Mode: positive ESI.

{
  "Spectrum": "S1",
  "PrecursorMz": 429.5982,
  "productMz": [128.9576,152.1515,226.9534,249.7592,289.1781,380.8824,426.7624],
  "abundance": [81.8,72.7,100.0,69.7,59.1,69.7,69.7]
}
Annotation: Reads as inorganic or metal-containing ion. (p = 0.65). RT 990 s.

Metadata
Organism listed for the study: Microbial and fungal isolates from lichen
MS platform: maXis
Study design: Microbial isolates (bacteria, fungi, cyanobacteria) were cultured from a Peltigera hymenina lichen on different agar media and extracted for LC-MS/MS. The data were co-networked with lichen scrape spectra to assign molecules to producer microbes.
Material: agar culture extract
Study: Lichen isolates
MassIVE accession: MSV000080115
